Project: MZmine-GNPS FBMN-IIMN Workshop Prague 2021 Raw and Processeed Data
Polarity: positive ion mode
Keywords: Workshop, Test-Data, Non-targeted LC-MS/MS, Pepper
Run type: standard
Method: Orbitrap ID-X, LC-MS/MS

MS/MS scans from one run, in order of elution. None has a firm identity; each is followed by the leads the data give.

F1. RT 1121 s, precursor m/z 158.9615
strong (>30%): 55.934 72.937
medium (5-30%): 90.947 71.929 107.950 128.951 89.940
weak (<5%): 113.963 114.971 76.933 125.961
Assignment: Likely inorganic or metal-containing ion.

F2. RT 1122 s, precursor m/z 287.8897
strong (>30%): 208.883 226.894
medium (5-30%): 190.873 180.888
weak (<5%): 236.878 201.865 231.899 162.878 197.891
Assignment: Likely inorganic or metal-containing ion.

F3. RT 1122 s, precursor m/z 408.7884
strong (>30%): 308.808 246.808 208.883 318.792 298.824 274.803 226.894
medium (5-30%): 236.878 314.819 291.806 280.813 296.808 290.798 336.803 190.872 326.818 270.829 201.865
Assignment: Likely inorganic or metal-containing ion.

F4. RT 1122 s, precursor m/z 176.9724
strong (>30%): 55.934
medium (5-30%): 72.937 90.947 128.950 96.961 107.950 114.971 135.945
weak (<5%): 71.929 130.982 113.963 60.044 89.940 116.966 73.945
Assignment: Likely inorganic or metal-containing ion.

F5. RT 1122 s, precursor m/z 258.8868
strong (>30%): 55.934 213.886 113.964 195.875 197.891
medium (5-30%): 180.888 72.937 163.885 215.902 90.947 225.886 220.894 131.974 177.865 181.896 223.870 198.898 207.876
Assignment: Likely iron adduct ion: FeC5HNO6S+.

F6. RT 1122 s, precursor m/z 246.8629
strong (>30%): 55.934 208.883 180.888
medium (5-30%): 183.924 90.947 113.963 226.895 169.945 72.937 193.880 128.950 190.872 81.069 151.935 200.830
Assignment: Likely inorganic or metal-containing ion.

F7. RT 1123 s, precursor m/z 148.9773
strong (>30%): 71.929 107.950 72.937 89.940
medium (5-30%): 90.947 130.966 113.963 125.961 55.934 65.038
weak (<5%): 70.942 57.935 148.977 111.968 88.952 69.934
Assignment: Likely inorganic or metal-containing ion.

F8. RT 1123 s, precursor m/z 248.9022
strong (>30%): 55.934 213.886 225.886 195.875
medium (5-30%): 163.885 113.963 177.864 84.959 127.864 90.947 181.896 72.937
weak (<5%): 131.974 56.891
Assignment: Likely inorganic or metal-containing ion.

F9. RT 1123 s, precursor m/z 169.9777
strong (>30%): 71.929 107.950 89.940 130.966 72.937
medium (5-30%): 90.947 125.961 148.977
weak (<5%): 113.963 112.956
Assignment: Likely inorganic or metal-containing ion.

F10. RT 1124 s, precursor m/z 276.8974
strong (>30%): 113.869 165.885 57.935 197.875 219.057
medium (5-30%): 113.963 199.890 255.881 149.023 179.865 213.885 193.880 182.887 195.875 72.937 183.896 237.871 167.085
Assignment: Likely inorganic or metal-containing ion.

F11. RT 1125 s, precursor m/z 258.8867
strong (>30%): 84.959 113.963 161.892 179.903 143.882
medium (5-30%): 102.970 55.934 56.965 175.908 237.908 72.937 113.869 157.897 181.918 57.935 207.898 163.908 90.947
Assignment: Tentative composition C5HCl2O6S+. Much of the strong signal is not assigned to this ion.

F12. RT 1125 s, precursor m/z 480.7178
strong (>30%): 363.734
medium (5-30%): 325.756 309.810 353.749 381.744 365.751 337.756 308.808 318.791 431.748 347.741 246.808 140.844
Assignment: Likely inorganic or metal-containing ion.

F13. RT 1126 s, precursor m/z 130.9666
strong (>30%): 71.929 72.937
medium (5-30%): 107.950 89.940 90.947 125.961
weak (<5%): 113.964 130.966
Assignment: Likely inorganic or metal-containing ion.

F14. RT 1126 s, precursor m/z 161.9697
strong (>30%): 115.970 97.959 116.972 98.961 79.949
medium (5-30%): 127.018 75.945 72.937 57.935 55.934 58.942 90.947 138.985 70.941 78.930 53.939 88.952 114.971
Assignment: Likely inorganic or metal-containing ion.

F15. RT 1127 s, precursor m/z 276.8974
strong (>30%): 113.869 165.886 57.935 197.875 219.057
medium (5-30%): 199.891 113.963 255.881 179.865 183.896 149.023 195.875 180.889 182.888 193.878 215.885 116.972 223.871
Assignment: Likely inorganic or metal-containing ion.

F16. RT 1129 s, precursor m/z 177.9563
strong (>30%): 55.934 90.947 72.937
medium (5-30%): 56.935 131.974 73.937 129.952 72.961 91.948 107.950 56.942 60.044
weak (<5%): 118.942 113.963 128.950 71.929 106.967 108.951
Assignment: Likely inorganic or metal-containing ion.

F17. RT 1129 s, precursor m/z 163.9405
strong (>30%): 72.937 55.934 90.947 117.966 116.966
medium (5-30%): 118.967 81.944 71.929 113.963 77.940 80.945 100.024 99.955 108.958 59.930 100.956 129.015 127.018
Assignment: Likely inorganic or metal-containing ion.

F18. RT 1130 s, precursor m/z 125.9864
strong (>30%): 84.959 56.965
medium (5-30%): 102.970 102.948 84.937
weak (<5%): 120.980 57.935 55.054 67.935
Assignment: Likely calcium adduct ion: CaC3H4NO2+.

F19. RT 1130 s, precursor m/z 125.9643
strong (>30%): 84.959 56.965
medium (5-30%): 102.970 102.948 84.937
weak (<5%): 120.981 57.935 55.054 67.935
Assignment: Likely inorganic or metal-containing ion.

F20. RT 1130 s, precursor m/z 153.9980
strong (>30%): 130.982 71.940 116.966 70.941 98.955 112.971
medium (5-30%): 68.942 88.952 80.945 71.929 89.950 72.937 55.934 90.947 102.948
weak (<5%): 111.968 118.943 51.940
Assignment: Likely inorganic or metal-containing ion.

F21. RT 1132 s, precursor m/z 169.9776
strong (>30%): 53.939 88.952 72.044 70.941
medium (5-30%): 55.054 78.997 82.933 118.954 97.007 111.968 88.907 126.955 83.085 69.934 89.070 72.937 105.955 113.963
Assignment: Likely inorganic or metal-containing ion.

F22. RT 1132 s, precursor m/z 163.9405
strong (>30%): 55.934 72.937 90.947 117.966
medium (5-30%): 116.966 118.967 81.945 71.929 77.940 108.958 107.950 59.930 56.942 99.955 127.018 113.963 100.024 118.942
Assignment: Likely inorganic or metal-containing ion.

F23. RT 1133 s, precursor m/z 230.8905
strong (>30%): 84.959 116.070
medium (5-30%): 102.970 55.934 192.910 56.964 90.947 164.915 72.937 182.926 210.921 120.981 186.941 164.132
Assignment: Likely inorganic or metal-containing ion.

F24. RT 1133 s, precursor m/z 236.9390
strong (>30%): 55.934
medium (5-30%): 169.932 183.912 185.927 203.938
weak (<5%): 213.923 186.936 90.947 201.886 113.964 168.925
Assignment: Likely inorganic or metal-containing ion.

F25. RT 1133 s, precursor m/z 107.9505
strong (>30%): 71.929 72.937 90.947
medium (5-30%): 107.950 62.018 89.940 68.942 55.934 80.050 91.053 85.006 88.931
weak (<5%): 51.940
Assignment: Likely inorganic or metal-containing ion.
